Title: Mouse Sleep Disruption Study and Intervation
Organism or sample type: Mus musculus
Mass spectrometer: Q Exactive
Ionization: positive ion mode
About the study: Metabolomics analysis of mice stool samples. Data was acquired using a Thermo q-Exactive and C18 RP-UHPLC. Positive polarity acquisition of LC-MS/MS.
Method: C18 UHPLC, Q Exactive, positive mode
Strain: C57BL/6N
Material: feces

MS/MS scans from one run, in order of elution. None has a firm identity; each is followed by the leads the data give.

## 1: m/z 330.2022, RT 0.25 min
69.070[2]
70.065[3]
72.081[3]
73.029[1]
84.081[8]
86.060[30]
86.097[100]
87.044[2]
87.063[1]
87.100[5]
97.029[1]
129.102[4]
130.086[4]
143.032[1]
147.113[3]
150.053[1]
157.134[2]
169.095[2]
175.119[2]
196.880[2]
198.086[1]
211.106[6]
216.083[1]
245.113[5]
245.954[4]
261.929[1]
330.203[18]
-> Best ion formula, uncertain: C15H28N3O5+. (p = 0.80).
Peak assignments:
- m/z 84.081 C5H10N+
- m/z 86.060 C4H8NO+
- m/z 86.097 C5H12N+
- m/z 130.086 C6H12NO2+
- m/z 245.113 C10H17N2O5+ (C5H11N lost)
- m/z 330.203 C15H28N3O5+ (precursor)

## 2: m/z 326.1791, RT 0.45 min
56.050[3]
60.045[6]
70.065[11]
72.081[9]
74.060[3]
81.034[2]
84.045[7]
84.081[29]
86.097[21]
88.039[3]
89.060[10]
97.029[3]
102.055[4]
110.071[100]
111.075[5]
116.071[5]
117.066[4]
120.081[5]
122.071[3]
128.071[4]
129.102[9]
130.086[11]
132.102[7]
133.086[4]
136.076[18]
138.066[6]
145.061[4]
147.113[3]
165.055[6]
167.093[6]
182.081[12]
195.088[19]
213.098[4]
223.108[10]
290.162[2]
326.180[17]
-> By mass alone: 116.071 C5H10NO2+, 89.060 C4H9O2+, 86.097 C5H12N+, 84.081 C5H10N+, 84.045 C4H6NO+, 72.081 C4H10N+, 70.065 C4H8N+, 60.045 C2H6NO+.

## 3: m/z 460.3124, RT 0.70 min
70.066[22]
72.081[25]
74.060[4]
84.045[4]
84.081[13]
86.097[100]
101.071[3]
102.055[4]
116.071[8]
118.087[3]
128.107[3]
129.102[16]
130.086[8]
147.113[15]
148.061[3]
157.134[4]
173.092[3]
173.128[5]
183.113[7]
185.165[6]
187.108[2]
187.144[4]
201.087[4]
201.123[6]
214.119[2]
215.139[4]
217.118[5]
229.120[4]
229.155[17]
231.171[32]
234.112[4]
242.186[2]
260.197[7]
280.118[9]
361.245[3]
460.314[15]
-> C21H42N5O6+; most likely C21H41N5O6 as [M+H]+. No structure assigned. (p = 0.76).
Peak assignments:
- m/z 70.066 C4H8N+
- m/z 72.081 C4H10N+
- m/z 84.081 C5H10N+
- m/z 86.097 C5H12N+
- m/z 116.071 C5H10NO2+
- m/z 130.086 C6H12NO2+
- m/z 147.113 C6H15N2O2+
- m/z 173.128 C8H17N2O2+
- m/z 183.113 C9H15N2O2+
- m/z 185.165 C10H21N2O+
- m/z 187.144 C9H19N2O2+
- m/z 201.087 C8H13N2O4+
- m/z 201.123 C9H17N2O3+
- m/z 217.118 C9H17N2O4+
- m/z 229.155 C11H21N2O3+
- m/z 231.171 C11H23N2O3+
- m/z 260.197 C12H26N3O3+
- m/z 460.314 C21H42N5O6+ (precursor)

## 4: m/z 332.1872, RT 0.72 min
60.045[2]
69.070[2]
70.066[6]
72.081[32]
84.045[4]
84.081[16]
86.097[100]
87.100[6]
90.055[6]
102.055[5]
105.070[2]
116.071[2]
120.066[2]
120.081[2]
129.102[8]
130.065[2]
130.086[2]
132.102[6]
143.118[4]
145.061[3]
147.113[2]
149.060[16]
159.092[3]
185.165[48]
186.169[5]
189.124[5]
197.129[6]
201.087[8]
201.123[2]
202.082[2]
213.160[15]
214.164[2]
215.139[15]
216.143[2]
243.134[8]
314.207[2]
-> By mass alone: 90.055 C3H8NO2+, 86.097 C5H12N+, 84.081 C5H10N+, 72.081 C4H10N+, 70.066 C4H8N+.

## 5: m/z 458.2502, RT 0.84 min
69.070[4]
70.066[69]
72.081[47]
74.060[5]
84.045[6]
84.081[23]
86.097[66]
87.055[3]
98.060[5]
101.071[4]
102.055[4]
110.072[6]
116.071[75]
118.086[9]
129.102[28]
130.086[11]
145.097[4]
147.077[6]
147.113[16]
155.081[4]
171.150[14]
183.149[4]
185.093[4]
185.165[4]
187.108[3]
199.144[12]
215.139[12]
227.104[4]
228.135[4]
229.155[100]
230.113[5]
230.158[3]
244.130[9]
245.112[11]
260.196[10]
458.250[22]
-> By mass alone: 171.150 C9H19N2O+, 147.113 C6H15N2O2+, 130.086 C6H12NO2+, 118.086 C5H12NO2+, 116.071 C5H10NO2+, 86.097 C5H12N+, 84.081 C5H10N+, 84.045 C4H6NO+, 74.060 C3H8NO+, 72.081 C4H10N+, 70.066 C4H8N+. Formula candidates: C21H36N3O8+, score 0.16; C22H40N3O3S2+, score 0.09.

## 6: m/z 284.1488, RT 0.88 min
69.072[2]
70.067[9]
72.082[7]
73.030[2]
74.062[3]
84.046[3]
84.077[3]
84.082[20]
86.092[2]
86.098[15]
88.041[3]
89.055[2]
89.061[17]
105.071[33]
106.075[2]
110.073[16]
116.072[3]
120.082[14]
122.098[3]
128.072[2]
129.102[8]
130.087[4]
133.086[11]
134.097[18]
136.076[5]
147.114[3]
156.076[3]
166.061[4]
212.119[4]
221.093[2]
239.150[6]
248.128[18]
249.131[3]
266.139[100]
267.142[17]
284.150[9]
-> C14H22NO5+; most likely C14H21NO5 as [M+H]+. No structure assigned. This scan alone may not settle the call. (p = 0.93).
Chance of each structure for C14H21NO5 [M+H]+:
- 3,4,5,6-tetrahydroxy-2-(2-phenylethylamino)hexanal, O=CC(NCCc1ccccc1)C(O)C(O)C(O)CO 13%
- OCC1OC(O)(CNCCc2ccccc2)C(O)C1O (in silico) 5%
- OC1COC(O)(CNCCc2ccccc2)C(O)C1O (in silico) 5%
- OCC1(O)OC(CNCCc2ccccc2)C(O)C1O 3%
- not listed 74%
Peak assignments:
- m/z 130.087 C6H12NO2+ (C8H10O3 lost)
- m/z 133.086 C6H13O3+ (C8H9NO2 lost)
- m/z 134.097 C9H12N+ (C5H10O5 lost)
- m/z 136.076 C8H10NO+ (C6H12O4 lost)
- m/z 248.128 C14H18NO3+ (2 H2O lost)
- m/z 266.139 C14H20NO4+ (H2O lost)
- m/z 284.150 C14H22NO5+ (precursor)

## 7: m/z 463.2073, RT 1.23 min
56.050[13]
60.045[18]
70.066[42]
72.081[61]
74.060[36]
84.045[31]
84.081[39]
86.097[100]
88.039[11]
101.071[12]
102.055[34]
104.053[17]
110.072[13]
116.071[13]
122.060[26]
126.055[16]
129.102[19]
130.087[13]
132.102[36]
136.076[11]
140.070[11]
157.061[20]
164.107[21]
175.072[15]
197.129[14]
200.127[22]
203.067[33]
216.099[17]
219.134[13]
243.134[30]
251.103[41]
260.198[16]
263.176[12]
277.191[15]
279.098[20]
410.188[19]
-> By mass alone: 157.061 C6H9N2O3+, 136.076 C8H10NO+, 132.102 C6H14NO2+, 130.087 C6H12NO2+, 126.055 C6H8NO2+, 122.060 C7H8NO+, 116.071 C5H10NO2+, 102.055 C4H8NO2+, 101.071 C4H9N2O+, 88.039 C3H6NO2+, 86.097 C5H12N+, 84.081 C5H10N+, 84.045 C4H6NO+, 74.060 C3H8NO+, 72.081 C4H10N+, 70.066 C4H8N+, 60.045 C2H6NO+, 56.050 C3H6N+. Formula candidates: C23H31N2O8+, score 0.25.

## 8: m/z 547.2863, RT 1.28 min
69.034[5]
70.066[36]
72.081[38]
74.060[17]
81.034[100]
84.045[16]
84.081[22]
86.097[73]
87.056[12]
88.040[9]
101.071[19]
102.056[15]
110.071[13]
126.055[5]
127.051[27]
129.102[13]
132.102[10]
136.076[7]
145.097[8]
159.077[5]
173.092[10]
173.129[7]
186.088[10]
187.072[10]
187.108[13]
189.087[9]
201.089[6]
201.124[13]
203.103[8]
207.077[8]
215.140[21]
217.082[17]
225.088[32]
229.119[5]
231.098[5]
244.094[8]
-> By mass alone: 145.097 C6H13N2O2+, 136.076 C8H10NO+, 102.056 C4H8NO2+, 101.071 C4H9N2O+, 88.040 C3H6NO2+, 87.056 C3H7N2O+, 86.097 C5H12N+, 84.081 C5H10N+, 84.045 C4H6NO+, 81.034 C5H5O+, 74.060 C3H8NO+, 72.081 C4H10N+, 70.066 C4H8N+. Formula candidates: C25H43N2O11+, score 0.23.
